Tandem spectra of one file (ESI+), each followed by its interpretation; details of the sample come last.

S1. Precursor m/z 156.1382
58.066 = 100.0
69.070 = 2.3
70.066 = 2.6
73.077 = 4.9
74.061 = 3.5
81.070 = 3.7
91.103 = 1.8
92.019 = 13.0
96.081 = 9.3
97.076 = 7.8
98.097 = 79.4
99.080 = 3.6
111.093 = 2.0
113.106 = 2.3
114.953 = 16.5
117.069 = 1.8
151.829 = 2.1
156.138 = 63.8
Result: Main product ions: 98.097 C6H12N+, 96.081 C6H10N+, 58.066 C3H8N+. [M+H]+ of C9H17NO; best candidate, uncertain: Triacetonamine, CC1(C)CC(=O)CC(C)(C)N1. (p = 0.66). Eluted at 4.5 min.
Chance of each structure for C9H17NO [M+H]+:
- Triacetonamine, CC1(C)CC(=O)CC(C)(C)N1 (0.66)
- other (0.34)

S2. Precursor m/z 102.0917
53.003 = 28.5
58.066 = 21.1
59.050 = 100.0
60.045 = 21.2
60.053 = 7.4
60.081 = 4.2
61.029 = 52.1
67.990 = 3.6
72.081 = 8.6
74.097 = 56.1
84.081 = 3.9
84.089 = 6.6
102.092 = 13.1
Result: Neutral losses: CO to 74.097, C3H6 to 60.045. Fragments: 74.097 C4H12N+, 60.045 C2H6NO+, 59.050 C3H7O+. Best ion formula, uncertain: C5H12NO+. Possibly formed in the source. (p = 0.90). Eluted at 4.5 min.

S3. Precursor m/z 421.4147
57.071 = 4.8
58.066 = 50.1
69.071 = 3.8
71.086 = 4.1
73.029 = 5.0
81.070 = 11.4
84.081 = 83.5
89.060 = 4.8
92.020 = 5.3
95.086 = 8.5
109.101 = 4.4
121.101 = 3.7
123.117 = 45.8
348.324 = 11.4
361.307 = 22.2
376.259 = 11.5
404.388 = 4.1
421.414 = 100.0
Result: Fragments: 123.117 C9H15+, 84.081 C5H10N+, 58.066 C3H8N+. Likely formula C27H52N2O ([M+H]+, ion C27H53N2O+). (p = 0.86). Eluted at 4.5 min.
Chance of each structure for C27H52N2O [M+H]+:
- CCCCCCCCC=CCCCCCCCC(=O)NC1CC(C)(C)NC(C)(C)C1 (in silico) (0.21)
- other (0.79)

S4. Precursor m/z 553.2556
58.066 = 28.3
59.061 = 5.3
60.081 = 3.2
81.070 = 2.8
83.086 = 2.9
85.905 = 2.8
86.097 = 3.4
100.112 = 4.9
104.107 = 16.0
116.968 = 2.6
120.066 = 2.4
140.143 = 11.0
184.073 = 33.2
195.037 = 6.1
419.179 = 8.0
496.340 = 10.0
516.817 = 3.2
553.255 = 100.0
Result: Fragments with one fitting formula: 120.066 C4H10NO3+, 104.107 C5H14NO+, 100.112 C6H14N+, 86.097 C5H12N+, 83.086 C6H11+, 81.070 C6H9+, 60.081 C3H10N+. Commonly read as 104.107 (choline), though other structures fit. Formula: undetermined. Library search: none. Eluted at 4.5 min.

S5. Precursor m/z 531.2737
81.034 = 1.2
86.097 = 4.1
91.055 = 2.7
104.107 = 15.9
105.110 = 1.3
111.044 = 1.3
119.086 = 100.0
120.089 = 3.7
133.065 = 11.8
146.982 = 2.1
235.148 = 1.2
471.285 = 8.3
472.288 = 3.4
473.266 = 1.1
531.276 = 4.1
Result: Fragments with one fitting formula: 133.065 C9H9O+, 119.086 C9H11+, 104.107 C5H14NO+. Commonly read as 104.107 (choline), though other structures fit. Formula: undetermined. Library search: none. Eluted at 4.5 min.

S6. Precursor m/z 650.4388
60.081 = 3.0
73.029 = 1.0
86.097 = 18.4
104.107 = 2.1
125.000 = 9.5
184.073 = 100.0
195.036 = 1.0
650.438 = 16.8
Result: Fragment formulas: 184.073 C5H15NO4P+, 86.097 C5H12N+. Likely the lipid PC 25:1;O (C33H65NO9P, [M]+). (p = 0.70). Eluted at 4.5 min.

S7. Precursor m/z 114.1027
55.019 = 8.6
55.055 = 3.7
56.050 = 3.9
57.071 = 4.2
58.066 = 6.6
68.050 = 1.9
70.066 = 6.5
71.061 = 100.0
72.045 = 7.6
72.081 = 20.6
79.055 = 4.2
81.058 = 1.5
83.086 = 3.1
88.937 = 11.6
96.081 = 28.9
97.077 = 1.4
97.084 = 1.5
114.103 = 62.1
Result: Fragments: 72.081 C4H10N+, 71.061 C3H7N2+, 70.066 C4H8N+, 58.066 C3H8N+. Likely formula C5H11N3 ([M+H]+, ion C5H12N3+). (p = 0.73). Eluted at 4.5 min.

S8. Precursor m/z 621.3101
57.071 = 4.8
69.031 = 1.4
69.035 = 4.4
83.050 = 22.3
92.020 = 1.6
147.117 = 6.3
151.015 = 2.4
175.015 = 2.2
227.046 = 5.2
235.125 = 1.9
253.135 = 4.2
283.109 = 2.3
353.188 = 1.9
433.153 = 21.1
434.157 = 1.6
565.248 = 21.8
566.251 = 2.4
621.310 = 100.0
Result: Fragment formulas: 565.248 C29H43O7P2+, 83.050 C5H7O+. Best ion formula, uncertain: C33H51O7P2+. (p = 0.58). Eluted at 4.6 min.
Chance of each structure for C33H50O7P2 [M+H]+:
- CC(C)(C)c1ccc(OP2OCC3(CO2)COP(=O)(Oc2ccc(C(C)(C)C)cc2C(C)(C)C)OC3)c(C(C)(C)C)c1 (0.30)
- other (0.70)

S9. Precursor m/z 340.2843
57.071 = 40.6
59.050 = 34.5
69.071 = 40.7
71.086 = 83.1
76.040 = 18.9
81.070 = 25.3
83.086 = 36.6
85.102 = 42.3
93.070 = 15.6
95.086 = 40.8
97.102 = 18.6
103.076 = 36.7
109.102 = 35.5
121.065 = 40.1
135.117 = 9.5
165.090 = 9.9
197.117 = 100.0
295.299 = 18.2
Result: Main product ions: 197.117 C11H17O3+, 95.086 C7H11+, 85.102 C6H13+, 71.086 C5H11+. Likely formula C20H34O3 ([M+NH4]+, ion C20H38NO3+). (p = 0.78). Eluted at 4.6 min.

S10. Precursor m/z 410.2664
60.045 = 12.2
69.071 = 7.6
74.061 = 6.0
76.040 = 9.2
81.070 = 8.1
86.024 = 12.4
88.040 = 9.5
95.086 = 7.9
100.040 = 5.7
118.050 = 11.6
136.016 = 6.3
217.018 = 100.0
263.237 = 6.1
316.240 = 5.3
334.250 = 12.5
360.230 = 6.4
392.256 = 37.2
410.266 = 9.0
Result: Best ion formula, uncertain: C21H41KNO4+. Another ion of the same compound would help confirm this. Eluted at 4.6 min.

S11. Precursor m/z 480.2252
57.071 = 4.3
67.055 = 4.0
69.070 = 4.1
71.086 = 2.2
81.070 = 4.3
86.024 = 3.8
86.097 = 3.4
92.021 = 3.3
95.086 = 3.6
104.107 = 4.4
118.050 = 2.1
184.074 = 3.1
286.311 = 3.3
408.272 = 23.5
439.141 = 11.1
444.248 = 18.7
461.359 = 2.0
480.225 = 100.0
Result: Fragments with one fitting formula: 104.107 C5H14NO+, 95.086 C7H11+, 86.097 C5H12N+, 86.024 C3H4NO2+, 81.070 C6H9+, 69.070 C5H9+, 67.055 C5H7+, 57.071 C4H9+. Commonly read as 104.107 (choline), though other structures fit. Formula: undetermined. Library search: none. Eluted at 4.6 min.

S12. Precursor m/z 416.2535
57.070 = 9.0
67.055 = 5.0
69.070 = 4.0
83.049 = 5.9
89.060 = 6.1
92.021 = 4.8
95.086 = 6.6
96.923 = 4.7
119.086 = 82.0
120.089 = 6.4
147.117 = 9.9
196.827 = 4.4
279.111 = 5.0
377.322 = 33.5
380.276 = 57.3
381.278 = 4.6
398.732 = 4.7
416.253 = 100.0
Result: Fragments with one fitting formula: 147.117 C11H15+, 119.086 C9H11+, 95.086 C7H11+, 89.060 C4H9O2+, 83.049 C5H7O+, 67.055 C5H7+, 57.070 C4H9+. Formula: undetermined. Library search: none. Eluted at 4.6 min.

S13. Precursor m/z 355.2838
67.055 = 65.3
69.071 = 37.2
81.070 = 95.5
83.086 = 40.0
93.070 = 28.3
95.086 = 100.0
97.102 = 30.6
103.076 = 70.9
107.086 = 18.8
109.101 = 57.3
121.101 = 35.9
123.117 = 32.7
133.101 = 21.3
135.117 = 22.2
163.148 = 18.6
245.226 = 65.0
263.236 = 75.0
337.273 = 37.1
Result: Likely formula C21H38O4 ([M+H]+, ion C21H39O4+). (p = 0.96). Eluted at 4.6 min.

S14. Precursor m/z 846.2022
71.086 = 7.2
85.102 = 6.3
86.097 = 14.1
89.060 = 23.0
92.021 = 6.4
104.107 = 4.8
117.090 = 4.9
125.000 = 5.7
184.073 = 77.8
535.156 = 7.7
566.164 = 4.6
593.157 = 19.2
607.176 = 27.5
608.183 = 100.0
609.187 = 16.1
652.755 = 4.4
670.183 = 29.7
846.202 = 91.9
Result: Fragments with one fitting formula: 89.060 C4H9O2+, 86.097 C5H12N+, 85.102 C6H13+, 71.086 C5H11+. Commonly read as 89.060 (polyethylene glycol unit), though other structures fit. Formula: undetermined. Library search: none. Eluted at 4.6 min.

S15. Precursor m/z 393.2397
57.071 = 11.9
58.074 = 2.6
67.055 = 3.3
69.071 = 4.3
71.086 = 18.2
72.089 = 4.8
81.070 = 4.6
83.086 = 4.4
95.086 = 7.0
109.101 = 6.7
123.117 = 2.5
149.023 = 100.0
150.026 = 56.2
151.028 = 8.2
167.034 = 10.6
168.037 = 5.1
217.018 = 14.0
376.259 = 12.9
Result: Composition C21H38KO4+; not identified further. Another ion of the same compound would help confirm this. Eluted at 4.6 min.

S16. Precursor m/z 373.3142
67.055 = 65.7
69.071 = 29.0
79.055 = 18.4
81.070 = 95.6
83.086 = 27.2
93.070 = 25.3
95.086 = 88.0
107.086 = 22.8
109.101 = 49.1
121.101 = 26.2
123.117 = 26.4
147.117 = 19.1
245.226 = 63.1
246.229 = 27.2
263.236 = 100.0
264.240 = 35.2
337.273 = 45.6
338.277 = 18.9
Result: Composition C21H42NO4+; not identified further. The selected precursor is its M+1 isotope peak. (p = 0.96). Eluted at 4.6 min.

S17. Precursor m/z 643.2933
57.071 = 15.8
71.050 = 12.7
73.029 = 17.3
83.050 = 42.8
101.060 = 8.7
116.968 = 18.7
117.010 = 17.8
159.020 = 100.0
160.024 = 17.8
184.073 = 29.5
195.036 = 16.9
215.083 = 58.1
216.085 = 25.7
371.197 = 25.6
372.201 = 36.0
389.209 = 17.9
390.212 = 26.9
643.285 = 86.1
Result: Fragments with one fitting formula: 101.060 C5H9O2+, 83.050 C5H7O+, 73.029 C3H5O2+. Formula: undetermined. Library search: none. Eluted at 4.7 min.

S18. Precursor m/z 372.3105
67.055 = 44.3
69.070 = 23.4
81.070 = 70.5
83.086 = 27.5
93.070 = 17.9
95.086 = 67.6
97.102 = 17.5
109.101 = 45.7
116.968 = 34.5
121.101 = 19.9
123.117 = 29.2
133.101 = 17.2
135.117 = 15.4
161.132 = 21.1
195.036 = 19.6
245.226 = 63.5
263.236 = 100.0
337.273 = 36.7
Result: Neutral losses: H2O + NH3 to 337.273. Peaks explained: 95.086 C7H11+, 81.070 C6H9+. Tentatively the lipid MG 18:2 (C21H38O4, [M+NH4]+). (p = 0.51). Eluted at 4.7 min.

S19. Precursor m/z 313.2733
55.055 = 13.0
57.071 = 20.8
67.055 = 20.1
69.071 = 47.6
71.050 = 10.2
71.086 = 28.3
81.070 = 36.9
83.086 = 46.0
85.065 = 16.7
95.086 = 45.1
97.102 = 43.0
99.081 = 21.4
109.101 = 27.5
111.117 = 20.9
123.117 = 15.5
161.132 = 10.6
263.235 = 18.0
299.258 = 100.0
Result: Assigned ions: 95.086 C7H11+, 83.086 C6H11+, 69.071 C5H9+. Likely formula C19H36O3 ([M+H]+, ion C19H37O3+). (p = 0.72). Eluted at 4.7 min.

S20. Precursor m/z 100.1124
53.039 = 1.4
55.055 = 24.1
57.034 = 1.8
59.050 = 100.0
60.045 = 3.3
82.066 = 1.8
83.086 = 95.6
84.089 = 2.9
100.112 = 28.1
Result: Neutral losses: NH3 to 83.086, C2H7N to 55.055. Composition C6H14N+; not identified further. (p = 0.97). Eluted at 4.7 min.

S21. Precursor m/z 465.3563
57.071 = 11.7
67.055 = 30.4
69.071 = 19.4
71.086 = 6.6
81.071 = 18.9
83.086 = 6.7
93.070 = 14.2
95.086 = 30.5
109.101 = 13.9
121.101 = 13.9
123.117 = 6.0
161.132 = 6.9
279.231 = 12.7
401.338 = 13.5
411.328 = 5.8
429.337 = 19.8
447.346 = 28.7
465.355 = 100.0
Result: Neutral losses: H2O to 447.346, 2 H2O to 429.337. Fragments with one fitting formula: 121.101 C9H13+, 109.101 C8H13+, 95.086 C7H11+, 93.070 C7H9+, 81.071 C6H9+, 69.071 C5H9+, 67.055 C5H7+, 57.071 C4H9+. Formula: undetermined. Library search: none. Eluted at 4.7 min.

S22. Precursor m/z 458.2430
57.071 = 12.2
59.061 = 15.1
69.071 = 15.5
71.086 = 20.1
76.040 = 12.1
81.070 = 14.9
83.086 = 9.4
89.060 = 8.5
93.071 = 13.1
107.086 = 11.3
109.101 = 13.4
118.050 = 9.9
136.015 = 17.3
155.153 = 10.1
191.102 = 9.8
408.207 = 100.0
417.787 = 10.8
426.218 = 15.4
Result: Neutral losses: CH4O to 426.218. Fragments with one fitting formula: 118.050 C4H8NO3+, 109.101 C8H13+, 107.086 C8H11+, 81.070 C6H9+, 76.040 C2H6NO2+, 71.086 C5H11+, 69.071 C5H9+, 59.061 C2H7N2+. Tentative formulas, best first: C20H36N5O5S+ (score 0.19, explains 82%). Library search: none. Eluted at 4.7 min.

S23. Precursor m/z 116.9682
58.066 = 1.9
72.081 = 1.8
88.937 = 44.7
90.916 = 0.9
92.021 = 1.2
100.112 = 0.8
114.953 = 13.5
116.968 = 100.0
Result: Likely inorganic or metal-containing ion. (p = 0.80). Eluted at 4.7 min.

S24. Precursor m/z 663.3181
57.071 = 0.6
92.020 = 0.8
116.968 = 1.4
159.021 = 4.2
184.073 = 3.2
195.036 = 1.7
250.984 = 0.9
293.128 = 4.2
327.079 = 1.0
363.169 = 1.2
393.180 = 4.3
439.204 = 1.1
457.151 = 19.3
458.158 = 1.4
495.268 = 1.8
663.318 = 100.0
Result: Fragment formulas: 495.268 C30H40O4P+, 250.984 C5H10NaO6P2+. Best ion formula, uncertain: C33H54NaO8P2+. Eluted at 4.7 min.

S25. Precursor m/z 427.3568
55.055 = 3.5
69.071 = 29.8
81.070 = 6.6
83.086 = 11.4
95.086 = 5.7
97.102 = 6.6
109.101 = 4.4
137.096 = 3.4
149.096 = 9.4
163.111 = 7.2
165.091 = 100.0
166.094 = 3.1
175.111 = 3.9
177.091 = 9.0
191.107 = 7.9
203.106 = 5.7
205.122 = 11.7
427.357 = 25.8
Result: Assigned ions: 205.122 C13H17O2+, 177.091 C11H13O2+, 165.091 C10H13O2+, 149.096 C10H13O+, 83.086 C6H11+, 69.071 C5H9+. [M+H]+ of C29H46O2; a weak lead is CC(C)=CCCC(C)=CCCC(C)CCCC1(C)CCc2c(C)c(O)c(C)c(C)c2O1 or something close to it. (p = 0.52). Eluted at 4.7 min.
Chance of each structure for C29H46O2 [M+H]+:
- CC(C)=CCCC(C)=CCCC(C)CCCC1(C)CCc2c(C)c(O)c(C)c(C)c2O1 (0.42)
- other (0.58)

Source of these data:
Organism or sample type: Homo sapiens
Instrument: Q-Exactive MS
Study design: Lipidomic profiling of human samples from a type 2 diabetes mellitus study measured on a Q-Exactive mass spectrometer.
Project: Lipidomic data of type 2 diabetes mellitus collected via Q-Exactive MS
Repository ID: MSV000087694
